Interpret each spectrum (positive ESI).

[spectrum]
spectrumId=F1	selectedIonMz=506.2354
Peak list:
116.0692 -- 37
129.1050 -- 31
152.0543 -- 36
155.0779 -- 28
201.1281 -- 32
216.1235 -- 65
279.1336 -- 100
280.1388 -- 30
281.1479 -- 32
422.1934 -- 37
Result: C21H36N3O11+; most likely C21H35N3O11 as [M+H]+. No structure assigned. A better scan would help confirm this. Estimated probability 0.71. Elutes at 85 s.
Possible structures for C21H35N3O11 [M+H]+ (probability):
- CC(C)C(NCC(=O)C(O)C(O)C(O)CO)C(=O)NC(CCC(=O)O)C(=O)N1CCCC1C(=O)O (in silico) 10%
- not listed 90%
Assigned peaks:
- 201.1281 C14H17O+
- 216.1235 C10H18NO4+
- 279.1336 C14H19N2O4+
- 281.1479 C14H21N2O4+
- 422.1934 C20H28N3O7+ (CH8O4 lost)

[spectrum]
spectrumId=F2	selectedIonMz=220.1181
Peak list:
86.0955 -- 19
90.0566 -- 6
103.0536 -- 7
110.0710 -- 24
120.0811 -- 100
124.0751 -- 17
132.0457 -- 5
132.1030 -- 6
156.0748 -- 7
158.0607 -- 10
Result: C9H18NO5+; most likely C9H17NO5 as [M+H]+. No structure assigned. A better scan would help confirm this. Estimated probability 0.71. Elutes at 85 s.
Assigned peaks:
- 86.0955 C5H12N+ (C4H6O5 lost)
- 103.0536 C8H7+ (CH11NO5 lost)
- 120.0811 C8H10N+ (CH8O5 lost)
- 124.0751 C7H10NO+ (C2H8O4 lost)

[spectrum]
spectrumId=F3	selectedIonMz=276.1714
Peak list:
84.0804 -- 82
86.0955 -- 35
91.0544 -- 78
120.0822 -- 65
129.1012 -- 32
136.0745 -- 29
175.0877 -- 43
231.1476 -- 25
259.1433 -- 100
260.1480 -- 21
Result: Tentative composition C15H22N3O2+. A better scan would help confirm this. Elutes at 87 s.

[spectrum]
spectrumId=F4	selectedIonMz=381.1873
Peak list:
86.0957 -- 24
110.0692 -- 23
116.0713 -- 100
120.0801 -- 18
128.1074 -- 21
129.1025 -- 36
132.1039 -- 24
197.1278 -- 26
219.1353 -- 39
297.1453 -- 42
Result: Tentative composition C15H29N2O9+. This spectrum alone may not be enough to confirm it. Estimated probability 0.51. Elutes at 89 s.
Assigned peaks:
- 86.0957 C5H12N+
- 116.0713 C5H10NO2+
- 120.0801 C8H10N+
- 128.1074 C7H14NO+
- 129.1025 C6H13N2O+
- 197.1278 C10H17N2O2+ (C5H12O7 lost)
- 297.1453 C14H21N2O5+ (CH8O4 lost)

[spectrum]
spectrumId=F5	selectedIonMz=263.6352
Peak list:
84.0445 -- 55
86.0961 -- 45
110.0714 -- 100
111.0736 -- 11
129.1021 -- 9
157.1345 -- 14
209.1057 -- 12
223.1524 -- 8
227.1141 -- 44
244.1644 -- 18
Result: Unassigned. Elutes at 91 s.

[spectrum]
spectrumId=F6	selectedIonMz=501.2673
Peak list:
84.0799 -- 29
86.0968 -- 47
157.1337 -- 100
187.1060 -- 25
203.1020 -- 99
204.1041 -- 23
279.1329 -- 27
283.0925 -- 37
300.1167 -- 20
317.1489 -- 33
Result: C21H37N6O8+; most likely C21H36N6O8 as [M+H]+. No structure assigned. Likely class: Polypeptides. Estimated probability 0.88. Elutes at 92 s.
Assigned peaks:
- 84.0799 C5H10N+
- 86.0968 C5H12N+
- 157.1337 C8H17N2O+
- 203.1020 C8H15N2O4+
- 279.1329 C14H19N2O4+
- 283.0925 C12H15N2O6+
- 300.1167 C7H18N5O8+

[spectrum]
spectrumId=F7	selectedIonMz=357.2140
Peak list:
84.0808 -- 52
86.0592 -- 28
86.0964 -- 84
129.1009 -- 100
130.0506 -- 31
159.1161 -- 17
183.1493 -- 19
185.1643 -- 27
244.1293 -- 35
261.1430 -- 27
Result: Composition C16H29N4O5+; not identified further. A better scan would help confirm this. Estimated probability 0.94. Elutes at 93 s.
Assigned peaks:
- 84.0808 C5H10N+
- 86.0592 C4H8NO+
- 86.0964 C5H12N+
- 130.0506 C5H8NO3+
- 159.1161 C12H15+ (C4H14N4O5 lost)
- 183.1493 C10H19N2O+ (C6H10N2O4 lost)
- 185.1643 C10H21N2O+ (C6H8N2O4 lost)
- 244.1293 C10H18N3O4+ (C6H11NO lost)
- 261.1430 C11H21N2O5+ (C5H8N2 lost)

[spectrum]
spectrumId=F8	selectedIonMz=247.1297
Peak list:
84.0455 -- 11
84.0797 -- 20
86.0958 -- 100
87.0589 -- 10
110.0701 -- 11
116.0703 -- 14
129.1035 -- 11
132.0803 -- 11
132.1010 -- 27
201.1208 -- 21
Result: Tentative composition C10H19N2O5+. Possibly formed in the source. Estimated probability 0.80. Elutes at 94 s.
Assigned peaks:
- 86.0958 C5H12N+ (C5H7NO5 lost)
- 116.0703 C5H10NO2+ (C5H9NO3 lost)
- 132.0803 C9H10N+ (CH9NO5 lost)
- 132.1010 C6H14NO2+ (C4H5NO3 lost)

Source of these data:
Acquired on: maXis
Study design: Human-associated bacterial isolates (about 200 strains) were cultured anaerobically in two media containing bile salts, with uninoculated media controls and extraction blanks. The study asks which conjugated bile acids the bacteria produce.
This injection: time: 72 h anaerobic incubation; run type: medium control; method: polar C18 reverse phase, positive ESI, maXis Q-ToF; extract: methanol
Data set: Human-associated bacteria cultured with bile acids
